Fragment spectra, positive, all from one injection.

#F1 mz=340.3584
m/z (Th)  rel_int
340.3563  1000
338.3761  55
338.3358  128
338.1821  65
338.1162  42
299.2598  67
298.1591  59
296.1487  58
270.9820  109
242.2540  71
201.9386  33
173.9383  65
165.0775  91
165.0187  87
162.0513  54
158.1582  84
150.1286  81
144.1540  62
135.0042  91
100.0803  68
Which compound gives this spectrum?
Tentative composition C22H46NO+. A better scan would help confirm this. tR 13.9 min.

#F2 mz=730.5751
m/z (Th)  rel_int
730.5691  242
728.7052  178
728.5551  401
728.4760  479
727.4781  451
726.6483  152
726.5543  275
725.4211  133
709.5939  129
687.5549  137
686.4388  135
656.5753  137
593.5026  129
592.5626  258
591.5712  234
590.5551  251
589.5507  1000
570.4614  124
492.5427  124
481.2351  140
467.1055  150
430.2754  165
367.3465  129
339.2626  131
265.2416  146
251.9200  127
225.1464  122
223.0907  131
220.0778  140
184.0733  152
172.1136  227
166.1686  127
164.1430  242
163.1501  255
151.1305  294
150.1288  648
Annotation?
Tentative composition C41H81NO7P+. A better scan would help confirm this. tR 13.9 min.

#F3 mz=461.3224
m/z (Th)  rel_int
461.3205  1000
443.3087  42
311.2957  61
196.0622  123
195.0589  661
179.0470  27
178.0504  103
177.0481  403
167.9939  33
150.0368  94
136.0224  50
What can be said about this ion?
Likely formula C27H44N2O2S ([M+H]+, ion C27H45N2O2S+). Estimated probability 0.87. tR 13.9 min.
Chance of each structure for C27H44N2O2S [M+H]+: CCCCCCCCCCCCCCCCCC(=O)OCCNc1nc2ccccc2s1 (in silico) 14% | something else 86%
Peak assignments: m/z 136.0224 C7H6NS+ | m/z 150.0368 C8H8NS+ | m/z 177.0481 C9H9N2S+ | m/z 179.0470 C13H7O+ | m/z 195.0589 C9H11N2OS+ | m/z 311.2957 C20H39O2+ (C7H6N2S lost) | m/z 443.3087 C27H43N2OS+ (H2O lost) | m/z 461.3205 C27H45N2O2S+ precursor

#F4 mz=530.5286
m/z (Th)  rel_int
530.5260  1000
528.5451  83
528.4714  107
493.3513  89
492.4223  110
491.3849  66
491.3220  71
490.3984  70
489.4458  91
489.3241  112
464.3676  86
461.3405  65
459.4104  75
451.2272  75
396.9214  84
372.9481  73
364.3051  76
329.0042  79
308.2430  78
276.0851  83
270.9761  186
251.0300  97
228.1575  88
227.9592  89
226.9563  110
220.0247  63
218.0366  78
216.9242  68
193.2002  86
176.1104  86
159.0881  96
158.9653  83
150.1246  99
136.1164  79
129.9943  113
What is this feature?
Tentative composition C34H69NNaO+. Another ion of the same compound would help confirm this. tR 13.9 min.

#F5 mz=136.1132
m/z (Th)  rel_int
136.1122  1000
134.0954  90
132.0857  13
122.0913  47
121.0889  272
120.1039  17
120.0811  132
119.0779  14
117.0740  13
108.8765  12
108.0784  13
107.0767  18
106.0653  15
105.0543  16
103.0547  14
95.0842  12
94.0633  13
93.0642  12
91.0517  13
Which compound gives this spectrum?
Ion formula C9H14N+; adduct and structure open. A better scan would help confirm this. Estimated probability 0.90. tR 13.9 min.
Peak assignments: m/z 94.0633 C6H8N+ (C3H6 lost) | m/z 95.0842 C7H11+ (C2H3N lost) | m/z 106.0653 C7H8N+ (C2H6 lost) | m/z 120.0811 C8H10N+ (CH4 lost) | m/z 136.1122 C9H14N+ precursor

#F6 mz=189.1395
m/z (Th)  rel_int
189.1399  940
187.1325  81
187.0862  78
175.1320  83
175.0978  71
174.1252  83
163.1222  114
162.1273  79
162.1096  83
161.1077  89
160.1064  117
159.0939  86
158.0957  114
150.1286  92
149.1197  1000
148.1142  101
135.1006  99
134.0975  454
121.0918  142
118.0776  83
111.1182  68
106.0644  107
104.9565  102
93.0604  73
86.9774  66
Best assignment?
Likely formula C12H16N2 ([M+H]+, ion C12H17N2+). Estimated probability 0.87. tR 13.9 min.
Chance of each structure for C12H16N2 [M+H]+: Ipidacrine, Nc1c2c(nc3c1CCC3)CCCC2 25% | 2-(2,3,5,6-tetramethylanilino)acetonitrile, Cc1cc(C)c(C)c(NCC#N)c1C 4% | N#CCC=C1NCCC2=C1CCCC2 4% | something else 67%
Peak assignments: m/z 106.0644 C7H8N+ (C5H9N lost) | m/z 111.1182 C8H15+ (C4H2N2 lost) | m/z 134.0975 C9H12N+ (C3H5N lost) | m/z 150.1286 C10H16N+ (C2HN lost) | m/z 158.0957 C11H12N+ (CH5N lost) | m/z 161.1077 C10H13N2+ (C2H4 lost) | m/z 162.1273 C11H16N+ (HCN lost) | m/z 163.1222 C10H15N2+ (C2H2 lost)

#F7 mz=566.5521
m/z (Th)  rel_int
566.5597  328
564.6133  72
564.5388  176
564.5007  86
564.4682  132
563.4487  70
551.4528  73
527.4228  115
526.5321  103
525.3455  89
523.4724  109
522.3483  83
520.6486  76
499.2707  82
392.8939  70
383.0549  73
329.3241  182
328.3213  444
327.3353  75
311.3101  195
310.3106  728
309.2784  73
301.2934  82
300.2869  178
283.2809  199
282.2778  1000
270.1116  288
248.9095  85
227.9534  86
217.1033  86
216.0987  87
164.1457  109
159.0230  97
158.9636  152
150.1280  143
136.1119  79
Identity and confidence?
Tentative composition C36H72NO3+. Estimated probability 0.81. tR 13.9 min.
Peak assignments: m/z 136.1119 C9H14N+ | m/z 150.1280 C10H16N+ | m/z 282.2778 C18H36NO+ | m/z 300.2869 C18H38NO2+ | m/z 309.2784 C20H37O2+ | m/z 310.3106 C20H40NO+ | m/z 328.3213 C20H42NO2+

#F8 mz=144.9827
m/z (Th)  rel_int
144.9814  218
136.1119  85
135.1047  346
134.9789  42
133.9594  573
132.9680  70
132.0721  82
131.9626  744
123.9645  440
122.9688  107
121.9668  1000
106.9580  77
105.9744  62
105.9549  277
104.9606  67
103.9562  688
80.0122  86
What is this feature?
Likely inorganic or metal-containing ion. Estimated probability 0.80. tR 13.9 min.

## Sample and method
Source: Streptococcus mutans
Acquired on: maXis
This injection: material: biofilm extract
Title: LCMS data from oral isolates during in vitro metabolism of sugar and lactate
Keywords: oral bacteria
Accession: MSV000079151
